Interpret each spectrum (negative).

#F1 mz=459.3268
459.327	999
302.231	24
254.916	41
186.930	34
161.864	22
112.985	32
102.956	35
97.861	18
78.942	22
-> Best ion formula, uncertain: C32H43O2-. This ion alone may not settle the call. tR 560 s. CE 30.

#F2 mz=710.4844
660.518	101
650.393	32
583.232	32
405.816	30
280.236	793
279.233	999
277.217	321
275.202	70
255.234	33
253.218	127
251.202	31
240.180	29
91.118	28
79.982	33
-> [M-H]- of C40H71O8P: CCCCCC=CCC=CCCCCCCCC(=O)OCC(COP(=O)(O)OC)OC(=O)CCCCCCCC=CCC=CCCCCC, or an isomer much like it. The selected precursor is its M+1 isotope peak. (p = 0.93). tR 603 s. CE 30.

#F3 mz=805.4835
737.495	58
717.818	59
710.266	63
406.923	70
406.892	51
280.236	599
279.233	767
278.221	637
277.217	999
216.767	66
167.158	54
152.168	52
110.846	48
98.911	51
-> Best ion formula, uncertain: C42H75ClO10P-. tR 603 s. CE 30.
Peak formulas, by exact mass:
  279.233: C18H31O2-
  277.217: C18H29O2-

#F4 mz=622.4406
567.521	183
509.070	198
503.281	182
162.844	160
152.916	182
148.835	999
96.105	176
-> Best ion formula, uncertain: C36H61O8-. The selected precursor is its M+1 isotope peak. tR 552 s. CE 30.

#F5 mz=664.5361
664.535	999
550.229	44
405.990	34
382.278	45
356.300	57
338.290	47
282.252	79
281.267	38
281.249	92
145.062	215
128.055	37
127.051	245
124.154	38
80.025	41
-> Ion C39H71N2O6-, likely [M-H]- of C39H72N2O6; structure open. The selected precursor is its M+1 isotope peak. (p = 0.89). tR 598 s. CE 30.

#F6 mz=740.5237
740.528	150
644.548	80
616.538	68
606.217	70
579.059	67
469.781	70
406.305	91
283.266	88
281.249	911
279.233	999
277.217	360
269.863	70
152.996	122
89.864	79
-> A weak lead: PE 36:3, C41H76NO8P, [M-H]-. (p = 0.52). tR 582 s. CE 30.
Peak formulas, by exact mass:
  740.528: C41H75NO8P- precursor
  283.266: C18H35O2-
  281.249: C18H33O2-
  279.233: C18H31O2-
  277.217: C18H29O2-
  152.996: C3H6O5P-

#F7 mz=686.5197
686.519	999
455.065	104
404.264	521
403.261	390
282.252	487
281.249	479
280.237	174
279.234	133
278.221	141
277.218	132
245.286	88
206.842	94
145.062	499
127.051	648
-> Best ion formula, uncertain: C41H69N2O6-. The selected precursor is its M+1 isotope peak. (p = 0.80). tR 576 s. CE 30.

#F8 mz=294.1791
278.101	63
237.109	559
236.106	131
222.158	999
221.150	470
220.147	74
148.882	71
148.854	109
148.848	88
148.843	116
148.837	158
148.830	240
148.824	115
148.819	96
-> Composition C17H25O4-; not identified further. The selected precursor is its M+1 isotope peak. tR 550 s. CE 30.

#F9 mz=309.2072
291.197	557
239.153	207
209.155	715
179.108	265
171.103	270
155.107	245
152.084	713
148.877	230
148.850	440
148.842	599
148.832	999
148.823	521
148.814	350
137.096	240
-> Composition C18H29O4-; not identified further. May be an in-source fragment. Much of the strong signal is not assigned to this ion. tR 595 s. CE 30.

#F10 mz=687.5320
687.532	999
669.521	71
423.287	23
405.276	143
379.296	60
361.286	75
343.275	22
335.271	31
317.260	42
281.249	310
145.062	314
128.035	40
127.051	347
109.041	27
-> Best ion formula, uncertain: C41H71N2O6-. (p = 0.89). tR 582 s. CE 30.
Peak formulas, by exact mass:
  687.532: C41H71N2O6- precursor
  669.521: C41H69N2O5-
  423.287: C23H39N2O5-
  405.276: C23H37N2O4-
  379.296: C22H39N2O3-
  361.286: C22H37N2O2-
  343.275: C22H35N2O-
  335.271: C20H35N2O2-
  317.260: C20H33N2O-
  281.249: C18H33O2-
  145.062: C5H9N2O3-
  128.035: C5H6NO3-
  127.051: C5H7N2O2-
  109.041: C5H5N2O-

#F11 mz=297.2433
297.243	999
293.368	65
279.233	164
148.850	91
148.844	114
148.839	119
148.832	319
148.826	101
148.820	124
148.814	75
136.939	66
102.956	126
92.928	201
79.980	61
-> Composition C18H33O3-; not identified further. A better scan would help confirm this. tR 557 s. CE 30.

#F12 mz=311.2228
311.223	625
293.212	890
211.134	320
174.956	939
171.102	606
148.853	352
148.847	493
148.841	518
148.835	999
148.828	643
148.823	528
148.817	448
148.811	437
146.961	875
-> Best ion formula, uncertain: C18H31O4-. Much of the strong signal is not assigned to this ion. tR 586 s. CE 30.

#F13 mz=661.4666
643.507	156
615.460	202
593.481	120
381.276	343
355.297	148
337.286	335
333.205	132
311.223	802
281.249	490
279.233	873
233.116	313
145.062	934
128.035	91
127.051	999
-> Composition C37H66NaO8-; not identified further. Likely class: Fatty Acyls. This ion alone may not settle the call. (p = 0.98) The spectrum may be mixed. tR 556 s. CE 30.
Peak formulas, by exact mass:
  615.460: C36H64NaO6-
  593.481: C36H65O6-
  381.276: C24H38NaO2-
  355.297: C23H40NaO-
  333.205: C18H30NaO4-
  311.223: C18H31O4-
  281.249: C18H33O2-
  279.233: C18H31O2-
  233.116: C12H18NaO3-

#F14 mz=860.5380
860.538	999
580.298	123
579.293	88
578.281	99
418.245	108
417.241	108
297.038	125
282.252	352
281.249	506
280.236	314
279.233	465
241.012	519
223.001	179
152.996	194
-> [M-H]- of PI 36:3, C45H81O13P. The selected precursor is its M+1 isotope peak. (p = 0.93). tR 598 s. CE 30.

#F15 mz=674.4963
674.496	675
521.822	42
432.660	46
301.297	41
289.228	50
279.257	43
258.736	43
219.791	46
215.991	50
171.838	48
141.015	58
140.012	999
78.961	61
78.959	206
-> Likely the lipid PE-Cer 34:2;O3 (C36H71N2O7P, [M-H]-). The selected precursor is its M+1 isotope peak. (p = 0.76). tR 603 s. CE 30.

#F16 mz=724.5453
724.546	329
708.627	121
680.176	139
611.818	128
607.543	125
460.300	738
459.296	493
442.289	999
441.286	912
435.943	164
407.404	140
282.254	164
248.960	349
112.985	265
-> Best ion formula, uncertain: C42H75O9-. The selected precursor is its M+1 isotope peak. tR 553 s. CE 30.

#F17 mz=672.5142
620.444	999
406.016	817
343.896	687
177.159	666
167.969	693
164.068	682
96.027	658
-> Best ion formula, uncertain: C38H71O9-. The selected precursor is its M+1 isotope peak. tR 564 s. CE 30.

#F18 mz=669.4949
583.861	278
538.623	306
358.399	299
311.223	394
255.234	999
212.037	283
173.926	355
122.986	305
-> Best ion formula, uncertain: C38H69O9-. A better scan would help confirm this. Much of the strong signal is not assigned to this ion. tR 568 s. CE 30.

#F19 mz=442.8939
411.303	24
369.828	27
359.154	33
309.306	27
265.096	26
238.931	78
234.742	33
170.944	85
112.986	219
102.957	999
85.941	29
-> Reads as inorganic or metal-containing ion. (p = 0.80). tR 556 s. CE 30.

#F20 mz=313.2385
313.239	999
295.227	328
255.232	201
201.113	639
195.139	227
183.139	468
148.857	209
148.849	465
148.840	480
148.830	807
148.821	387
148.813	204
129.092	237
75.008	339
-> Ion C18H33O4-, likely [M-H]- of C18H34O4; structure open. Much of the strong signal is not assigned to this ion. tR 602 s. CE 30.

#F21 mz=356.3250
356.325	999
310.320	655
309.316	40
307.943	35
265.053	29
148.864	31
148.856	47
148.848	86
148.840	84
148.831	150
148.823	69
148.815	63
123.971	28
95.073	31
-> Composition C22H43O3-; not identified further. The selected precursor is its M+1 isotope peak. tR 577 s. CE 30.

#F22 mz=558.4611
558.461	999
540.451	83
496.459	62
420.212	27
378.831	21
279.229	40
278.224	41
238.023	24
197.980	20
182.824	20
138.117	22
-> Composition C36H61O4-; not identified further. The selected precursor is its M+1 isotope peak. tR 573 s. CE 30.

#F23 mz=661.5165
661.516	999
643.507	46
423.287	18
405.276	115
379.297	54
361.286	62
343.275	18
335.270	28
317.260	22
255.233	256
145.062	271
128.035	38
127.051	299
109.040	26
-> Best ion formula, uncertain: C39H69N2O6-. (p = 0.74). tR 586 s. CE 30.
Peak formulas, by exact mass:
  661.516: C39H69N2O6- precursor
  643.507: C39H67N2O5-
  423.287: C23H39N2O5-
  405.276: C23H37N2O4-
  379.297: C22H39N2O3-
  361.286: C22H37N2O2-
  343.275: C22H35N2O-
  335.270: C20H35N2O2-
  317.260: C20H33N2O-
  255.233: C16H31O2-
  145.062: C5H9N2O3-
  128.035: C5H6NO3-
  127.051: C5H7N2O2-
  109.040: C5H5N2O-

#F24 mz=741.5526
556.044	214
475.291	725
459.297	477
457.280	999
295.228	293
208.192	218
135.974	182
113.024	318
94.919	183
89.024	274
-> Best ion formula, uncertain: C42H77O10-. (p = 0.51). tR 566 s. CE 30.
Peak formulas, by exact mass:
  475.291: C24H43O9-
  459.297: C24H43O8-
  457.280: C24H41O8-
  295.228: C18H31O3-
  113.024: C5H5O3-
  89.024: C3H5O3-

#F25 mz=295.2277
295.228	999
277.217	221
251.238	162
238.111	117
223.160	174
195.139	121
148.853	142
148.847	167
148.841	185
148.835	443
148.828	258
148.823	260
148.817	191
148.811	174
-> Composition C18H31O3-; not identified further. A better scan would help confirm this. Much of the strong signal is not assigned to this ion. tR 597 s. CE 30.

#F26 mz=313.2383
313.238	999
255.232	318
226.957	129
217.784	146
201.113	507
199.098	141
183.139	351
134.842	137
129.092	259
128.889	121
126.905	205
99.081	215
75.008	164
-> Ion C18H33O4-, likely [M-H]- of C18H34O4; structure open. (p = 0.93). tR 548 s. CE 30.
Peak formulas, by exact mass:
  313.238: C18H33O4- precursor
  255.232: C16H31O2-
  201.113: C10H17O4-
  199.098: C10H15O4-
  183.139: C11H19O2-
  129.092: C7H13O2-
  99.081: C6H11O-
  75.008: C2H3O3-

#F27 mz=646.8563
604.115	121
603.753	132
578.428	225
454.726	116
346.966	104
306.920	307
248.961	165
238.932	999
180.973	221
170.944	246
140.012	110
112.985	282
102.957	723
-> Reads as inorganic or metal-containing ion. (p = 0.80). tR 550 s. CE 30.

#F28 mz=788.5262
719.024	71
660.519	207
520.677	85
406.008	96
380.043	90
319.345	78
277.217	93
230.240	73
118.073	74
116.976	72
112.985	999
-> Best ion formula, uncertain: C45H75NO8P-. This ion alone may not settle the call. Much of the strong signal is not assigned to this ion. tR 598 s. CE 30.

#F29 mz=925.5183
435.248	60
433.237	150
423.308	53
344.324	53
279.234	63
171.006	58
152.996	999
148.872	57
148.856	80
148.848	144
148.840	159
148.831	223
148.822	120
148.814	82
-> Ion C45H83O15P2-, likely [M-H]- of C45H84O15P2; structure open. A better scan would help confirm this. (p = 0.86). tR 544 s. CE 30.
Peak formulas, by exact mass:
  423.308: C32H39-
  279.234: C18H31O2-
  171.006: C3H8O6P-
  152.996: C3H6O5P-
Ranked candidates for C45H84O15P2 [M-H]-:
  CCCCCC=CCC=CCCCCCCCC(=O)OCC(O)COP(=O)(O)OCC(O)COP(=O)(O)OCC(O)COC(=O)CCCCCCCCCC=CCCCCCC (25%)
  CCCCCC=CCC=CCCCCCCCCCC(=O)OCC(O)COP(=O)(O)OCC(O)COP(=O)(O)OCC(O)COC(=O)CCCCCCCC=CCCCCCC (4%)
  other (71%)

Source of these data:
Species: Helicoverpa armigera
Instrument: Thermo Fusion Tribrid Orbitrap
Method: negative mode
Treatment: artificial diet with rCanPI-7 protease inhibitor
Medium: artificial diet
Material: whole larvae
Time: early response (0.5-6 h)
Run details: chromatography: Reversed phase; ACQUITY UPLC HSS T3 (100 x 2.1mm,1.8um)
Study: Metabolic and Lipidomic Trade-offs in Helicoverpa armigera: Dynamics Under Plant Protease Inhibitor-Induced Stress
